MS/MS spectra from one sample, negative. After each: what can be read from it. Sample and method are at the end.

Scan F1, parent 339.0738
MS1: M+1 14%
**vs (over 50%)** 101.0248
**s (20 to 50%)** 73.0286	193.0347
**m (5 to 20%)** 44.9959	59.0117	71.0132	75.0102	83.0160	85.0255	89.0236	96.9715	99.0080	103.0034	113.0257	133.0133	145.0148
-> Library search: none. No confident formula. Small ions: 113.0257 C5H5O3-, 103.0034 C3H3O4-, 89.0236 C3H5O3-, 83.0160 C4H3O2-, 75.0102 C2H3O3-, 73.0286 C3H5O2-, 71.0132 C3H3O2-. tR 427 s.

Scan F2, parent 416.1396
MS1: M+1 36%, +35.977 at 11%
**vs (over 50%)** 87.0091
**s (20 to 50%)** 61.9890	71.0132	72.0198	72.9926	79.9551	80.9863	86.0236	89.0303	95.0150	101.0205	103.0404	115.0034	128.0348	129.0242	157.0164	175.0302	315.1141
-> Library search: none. No confident formula. Small ions: 115.0034 C4H3O4-, 103.0404 C4H7O3-, 95.0150 C5H3O2-, 87.0091 C3H3O3-, 72.9926 C2HO3-, 71.0132 C3H3O2-. tR 427 s.

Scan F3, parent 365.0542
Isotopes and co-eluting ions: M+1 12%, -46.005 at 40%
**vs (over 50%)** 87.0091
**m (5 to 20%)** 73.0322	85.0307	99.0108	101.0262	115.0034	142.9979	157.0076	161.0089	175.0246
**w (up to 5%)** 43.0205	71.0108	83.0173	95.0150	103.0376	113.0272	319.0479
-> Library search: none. No confident formula. Small ions: 115.0034 C4H3O4-, 99.0108 C4H3O3-, 87.0091 C3H3O3-, 85.0307 C4H5O2-. tR 427 s.

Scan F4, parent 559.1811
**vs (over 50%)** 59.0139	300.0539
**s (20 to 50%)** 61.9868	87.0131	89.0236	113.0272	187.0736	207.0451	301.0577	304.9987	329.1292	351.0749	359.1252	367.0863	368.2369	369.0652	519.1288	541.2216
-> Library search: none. No confident formula. Small ions: 89.0236 C3H5O3-, 59.0139 C2H3O2-. Often a marker: 89.0236 (lactate); isomers are possible. tR 426 s.

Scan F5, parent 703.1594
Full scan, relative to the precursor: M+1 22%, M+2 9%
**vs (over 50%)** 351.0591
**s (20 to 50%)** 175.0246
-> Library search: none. Formula candidates: C25H35O23- 0.25; C36H31O15- 0.11. tR 427 s.

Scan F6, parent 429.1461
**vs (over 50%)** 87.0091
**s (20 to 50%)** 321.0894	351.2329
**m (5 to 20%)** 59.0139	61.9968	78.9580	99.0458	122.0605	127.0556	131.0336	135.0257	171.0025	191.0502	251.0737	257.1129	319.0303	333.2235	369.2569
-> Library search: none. No confident formula. Small ions: 87.0091 C3H3O3-, 59.0139 C2H3O2-. tR 426 s.

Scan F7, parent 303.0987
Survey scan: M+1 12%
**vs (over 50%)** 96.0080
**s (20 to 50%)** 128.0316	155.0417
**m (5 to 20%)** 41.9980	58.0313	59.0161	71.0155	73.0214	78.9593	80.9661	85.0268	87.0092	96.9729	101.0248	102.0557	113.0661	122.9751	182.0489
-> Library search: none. No confident formula. Small ions: 102.0557 C4H8NO2-, 87.0092 C3H3O3-, 71.0155 C3H3O2-, 58.0313 C2H4NO-. tR 428 s.

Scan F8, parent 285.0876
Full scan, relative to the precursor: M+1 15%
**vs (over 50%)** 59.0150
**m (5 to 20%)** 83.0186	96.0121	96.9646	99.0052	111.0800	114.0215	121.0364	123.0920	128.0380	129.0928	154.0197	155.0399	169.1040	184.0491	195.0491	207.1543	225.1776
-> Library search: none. No confident formula. Small ions: 114.0215 C4H4NO3-, 59.0150 C2H3O2-. tR 428 s.

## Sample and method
Species: Haliotis discus hannai
Acquired on: ABI Sciex 5600 TripleTOF
Material: hepatopancreas
Treatment: 31 °C acute heat for 3 hours
Acclimation: 30 °C for 62 days
Method: negative ion mode, HILIC
Run details: heat exposure: group H exposure to 31°C for 3hours; chromatography: HILIC; Acquity UPLC BEH Amide (100 x 2.1mm, 1.7µm)
Project: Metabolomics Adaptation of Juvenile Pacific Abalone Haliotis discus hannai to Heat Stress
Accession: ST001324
